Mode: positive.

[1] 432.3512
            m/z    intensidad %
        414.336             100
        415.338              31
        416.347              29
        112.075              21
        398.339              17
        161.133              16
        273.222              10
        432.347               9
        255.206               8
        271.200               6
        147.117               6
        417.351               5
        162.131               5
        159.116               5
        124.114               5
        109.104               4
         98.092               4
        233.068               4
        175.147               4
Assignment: Ion C27H46NO3+, likely [M+H]+ of C27H45NO3; structure open. Likely class: Steroids and steroid derivatives. This scan alone may not settle the call. Observed at 214 s.
Candidates for C27H45NO3 [M+H]+, with the chance of each: CC1CNC2(OC3CC4C5CCC6CC(O)CCC6(C)C5CCC4(C)C3C2C)C(O)C1, p=0.16 | Peimine, CC1CCC2N(C1)CC1C3CC4C(CC(O)C5CC(O)CCC54C)C3CCC1C2(C)O, p=0.08 | CC1CNC2C(C)C3C(CC4C5CCC6CC(O)CCC6(C)C5CCC43C)OC2(O)C1, p=0.08 | CC1CNC2(CC1O)OC1CC3C4CCC5CC(O)CCC5(C)C4CCC3(C)C1C2C, p=0.04 | not listed, p=0.64
Peak formulas, by exact mass: 112.075 C6H10NO+ | 147.117 C11H15+ | 159.116 C12H15+ | 161.133 C12H17+ | 273.222 C19H29O+ | 414.336 C27H44NO2+ (H2O lost) | 432.347 C27H46NO3+ (precursor)

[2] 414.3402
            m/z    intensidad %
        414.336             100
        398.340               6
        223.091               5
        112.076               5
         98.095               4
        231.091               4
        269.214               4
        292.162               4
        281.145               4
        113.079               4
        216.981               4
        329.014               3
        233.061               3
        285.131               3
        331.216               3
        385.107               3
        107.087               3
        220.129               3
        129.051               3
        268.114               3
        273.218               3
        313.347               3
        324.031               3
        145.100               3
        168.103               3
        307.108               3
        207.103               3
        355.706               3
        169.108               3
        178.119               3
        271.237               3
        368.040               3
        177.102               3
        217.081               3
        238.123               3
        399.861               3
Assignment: Ion formula probably C27H44NO2+. Observed at 214 s.

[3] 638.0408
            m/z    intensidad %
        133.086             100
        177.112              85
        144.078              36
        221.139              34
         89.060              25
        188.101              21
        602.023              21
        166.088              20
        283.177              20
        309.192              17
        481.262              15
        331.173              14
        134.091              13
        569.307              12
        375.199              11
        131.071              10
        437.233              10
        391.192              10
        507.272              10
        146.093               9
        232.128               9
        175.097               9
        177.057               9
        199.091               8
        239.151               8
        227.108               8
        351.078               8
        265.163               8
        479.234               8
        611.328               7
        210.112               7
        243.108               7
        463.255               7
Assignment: Low-mass fragments fit 133.086 C6H13O3+, 131.071 C6H11O3+, 89.060 C4H9O2+. Commonly read as 133.086 (polyethylene glycol unit), 89.060 (polyethylene glycol unit), though other structures fit. Observed at 207 s.

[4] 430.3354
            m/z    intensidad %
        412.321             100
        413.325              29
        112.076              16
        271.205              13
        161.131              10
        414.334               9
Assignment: Ion C27H44NO3+, likely [M+H]+ of C27H43NO3; structure open. This scan alone may not settle the call. Observed at 236 s.
Peak formulas, by exact mass: 112.076 C6H10NO+ | 271.205 C19H27O+ | 412.321 C27H42NO2+ (H2O lost)

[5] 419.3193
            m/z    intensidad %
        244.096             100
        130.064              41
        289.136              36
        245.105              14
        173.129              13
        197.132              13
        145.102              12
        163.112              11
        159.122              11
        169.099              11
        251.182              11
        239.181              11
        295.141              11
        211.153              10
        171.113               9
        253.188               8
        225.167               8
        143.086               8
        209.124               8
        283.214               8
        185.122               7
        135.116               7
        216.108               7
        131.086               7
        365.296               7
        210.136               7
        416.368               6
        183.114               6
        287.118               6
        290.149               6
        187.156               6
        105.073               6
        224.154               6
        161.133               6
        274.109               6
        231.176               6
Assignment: Ion formula probably C26H43O4+. Much of the strong signal is not assigned to this ion. Observed at 242 s.

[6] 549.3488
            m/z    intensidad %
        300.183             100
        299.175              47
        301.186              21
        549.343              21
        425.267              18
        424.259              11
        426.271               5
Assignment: Ion C32H45N4O4+, likely [M+H]+ of C32H44N4O4; structure open. Likely class: Tetrapyrroles and derivatives. This scan alone may not settle the call. Observed at 222 s.
Peak formulas, by exact mass: 299.175 C18H23N2O2+ | 300.183 C18H24N2O2+• | 424.259 C25H34N3O3+ | 425.267 C25H35N3O3+• | 549.343 C32H45N4O4+ (precursor)

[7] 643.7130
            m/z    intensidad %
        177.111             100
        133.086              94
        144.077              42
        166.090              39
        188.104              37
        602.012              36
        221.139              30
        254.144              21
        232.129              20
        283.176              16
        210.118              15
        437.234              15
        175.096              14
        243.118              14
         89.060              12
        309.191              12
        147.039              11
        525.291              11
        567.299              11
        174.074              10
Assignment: Low-mass fragments fit 144.077 C5H10N3O2+, 133.086 C6H13O3+, 89.060 C4H9O2+. Commonly read as 133.086 (polyethylene glycol unit), though other structures fit. Observed at 207 s.

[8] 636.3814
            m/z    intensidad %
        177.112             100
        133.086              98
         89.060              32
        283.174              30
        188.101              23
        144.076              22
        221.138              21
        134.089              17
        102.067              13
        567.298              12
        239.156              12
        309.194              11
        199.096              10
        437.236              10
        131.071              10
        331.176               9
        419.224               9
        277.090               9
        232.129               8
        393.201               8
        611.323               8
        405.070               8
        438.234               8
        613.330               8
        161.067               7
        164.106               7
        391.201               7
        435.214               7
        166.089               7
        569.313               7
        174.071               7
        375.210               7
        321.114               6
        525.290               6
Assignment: Low-mass fragments fit 144.076 C5H10N3O2+, 131.071 C6H11O3+, 89.060 C4H9O2+. Commonly read as 89.060 (polyethylene glycol unit), though other structures fit. Observed at 208 s.

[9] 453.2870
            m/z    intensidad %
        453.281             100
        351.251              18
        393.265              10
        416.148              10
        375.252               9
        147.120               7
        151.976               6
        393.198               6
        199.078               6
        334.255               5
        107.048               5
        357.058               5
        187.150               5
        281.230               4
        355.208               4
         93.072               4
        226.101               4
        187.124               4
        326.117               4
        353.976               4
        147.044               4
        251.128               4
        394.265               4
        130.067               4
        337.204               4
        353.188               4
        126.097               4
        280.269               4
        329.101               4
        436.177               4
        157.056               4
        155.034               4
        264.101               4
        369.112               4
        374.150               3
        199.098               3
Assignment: Ion formula probably C23H42NaO7+. Observed at 246 s.

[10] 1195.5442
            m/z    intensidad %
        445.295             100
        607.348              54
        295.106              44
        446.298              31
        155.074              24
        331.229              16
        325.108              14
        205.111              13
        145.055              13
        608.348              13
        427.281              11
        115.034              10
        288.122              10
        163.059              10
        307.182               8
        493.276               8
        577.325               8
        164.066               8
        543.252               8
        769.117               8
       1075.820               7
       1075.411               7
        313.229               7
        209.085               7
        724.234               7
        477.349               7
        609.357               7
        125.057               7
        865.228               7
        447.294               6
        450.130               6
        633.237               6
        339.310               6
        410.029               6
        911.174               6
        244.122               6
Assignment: Ion formula probably C55H87O28+. Observed at 246 s.

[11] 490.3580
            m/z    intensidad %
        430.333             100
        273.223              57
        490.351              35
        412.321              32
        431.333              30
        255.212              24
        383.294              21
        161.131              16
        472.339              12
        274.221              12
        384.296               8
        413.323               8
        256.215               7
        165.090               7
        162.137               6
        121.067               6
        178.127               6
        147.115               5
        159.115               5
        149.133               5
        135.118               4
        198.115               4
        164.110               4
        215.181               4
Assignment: Ion formula probably C29H48NO5+. Another ion of the same compound would help confirm this. Observed at 229 s.
Peak formulas, by exact mass: 135.118 C10H15+ | 149.133 C11H17+ | 255.212 C19H27+ | 273.223 C19H29O+ | 383.294 C26H39O2+ | 412.321 C27H42NO2+ (C2H6O3 lost) | 430.333 C27H44NO3+ (C2H4O2 lost) | 490.351 C29H48NO5+ (precursor)

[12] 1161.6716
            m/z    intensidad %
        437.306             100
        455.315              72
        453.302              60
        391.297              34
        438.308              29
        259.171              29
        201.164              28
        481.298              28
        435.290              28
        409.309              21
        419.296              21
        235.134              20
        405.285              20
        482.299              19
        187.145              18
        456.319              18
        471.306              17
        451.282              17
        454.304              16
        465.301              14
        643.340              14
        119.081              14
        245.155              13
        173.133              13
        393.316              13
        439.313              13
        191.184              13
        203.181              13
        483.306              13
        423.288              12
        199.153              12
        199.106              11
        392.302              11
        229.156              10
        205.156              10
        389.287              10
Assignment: Low-mass fragments fit 173.133 C13H17+, 119.081 C4H11N2O2+. Observed at 232 s.

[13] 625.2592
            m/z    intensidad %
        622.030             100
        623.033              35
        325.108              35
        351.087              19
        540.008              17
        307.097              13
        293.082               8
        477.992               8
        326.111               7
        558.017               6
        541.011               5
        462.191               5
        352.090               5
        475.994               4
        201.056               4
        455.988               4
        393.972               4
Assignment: Ion formula C36H37N2O8+; adduct and structure open. Much of the strong signal is not assigned to this ion. Observed at 244 s.

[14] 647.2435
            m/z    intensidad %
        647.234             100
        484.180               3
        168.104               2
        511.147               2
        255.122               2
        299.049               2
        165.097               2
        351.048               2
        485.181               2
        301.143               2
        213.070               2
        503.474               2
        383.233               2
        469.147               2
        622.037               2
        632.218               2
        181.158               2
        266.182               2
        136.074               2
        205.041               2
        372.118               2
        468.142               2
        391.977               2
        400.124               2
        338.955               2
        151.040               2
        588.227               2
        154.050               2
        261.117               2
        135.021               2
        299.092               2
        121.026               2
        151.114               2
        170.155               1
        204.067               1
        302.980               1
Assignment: Likely Grossamide or its isomer, COc1cc(C2Oc3c(OC)cc(C=CC(=O)NCCc4ccc(O)cc4)cc3C2C(=O)NCCc2ccc(O)cc2)ccc1O or a close isomer (C36H36N2O8, [M+Na]+). Another ion of the same compound would help confirm this. Observed at 226 s.
Peak formulas, by exact mass: 121.026 C5H6NaO2+ | 136.074 C6H11NNaO+ | 151.040 C9H6NNa+• | 154.050 C7H8NO3+ | 170.155 C10H20NO+ | 181.158 C12H21O+ | 213.070 C17H9+ | 255.122 C13H19O5+ | 299.092 C17H15O5+ | 351.048 C17H12NaO7+ | 372.118 C18H21NaO7+• | 400.124 C18H21N2NaO7+• | 468.142 C26H23NNaO6+ | 485.181 C27H28NNaO6+• | 511.147 C27H24N2NaO7+ | 647.234 C36H36N2NaO8+ (precursor)

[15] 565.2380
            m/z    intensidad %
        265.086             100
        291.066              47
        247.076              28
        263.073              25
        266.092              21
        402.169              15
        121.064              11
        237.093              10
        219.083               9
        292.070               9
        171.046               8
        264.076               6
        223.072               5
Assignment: [M+H]+ of C34H32N2O6; a weak lead is O=C(C=Cc1ccc2c(c1)C(C(=O)NCCc1ccc(O)cc1)C(c1ccc(O)cc1)O2)NCCc1ccc(O)cc1 or something close to it. Likely class: 2-arylbenzofuran flavonoids. Observed at 240 s.
Candidates for C34H32N2O6 [M+H]+, with the chance of each: O=C(C=Cc1ccc2c(c1)C(C(=O)NCCc1ccc(O)cc1)C(c1ccc(O)cc1)O2)NCCc1ccc(O)cc1, p=0.45 | not listed, p=0.55
Peak formulas, by exact mass: 121.064 C8H9O+ | 223.072 C10H11N2O4+ | 247.076 C17H11O2+ | 265.086 C17H13O3+ | 291.066 C18H11O4+ | 402.169 C25H24NO4+

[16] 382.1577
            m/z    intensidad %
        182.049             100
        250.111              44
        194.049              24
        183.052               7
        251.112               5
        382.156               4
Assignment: Likely CSc1nc(NCC=C(C)C)c2ncn(C3OC(CO)C(O)C3O)c2n1 (C16H23N5O4S, [M+H]+). Likely class: Purine nucleosides. Observed at 215 s.
Candidates for C16H23N5O4S [M+H]+, with the chance of each: CSc1nc(NCC=C(C)C)c2ncn(C3OC(CO)C(O)C3O)c2n1, p=0.74 | not listed, p=0.26
Peak formulas, by exact mass: 250.111 C10H20NO4S+ | 382.156 C16H24N5O4S+ (precursor)

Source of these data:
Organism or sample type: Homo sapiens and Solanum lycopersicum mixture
MS platform: maXis
Study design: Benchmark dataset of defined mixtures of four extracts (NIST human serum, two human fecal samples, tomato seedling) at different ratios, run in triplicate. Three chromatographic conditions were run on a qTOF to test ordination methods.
Extract: 70/30 methanol/water, SPE Oasis HLB
Material: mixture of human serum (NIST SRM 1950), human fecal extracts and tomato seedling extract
Serum percent: 0
Project: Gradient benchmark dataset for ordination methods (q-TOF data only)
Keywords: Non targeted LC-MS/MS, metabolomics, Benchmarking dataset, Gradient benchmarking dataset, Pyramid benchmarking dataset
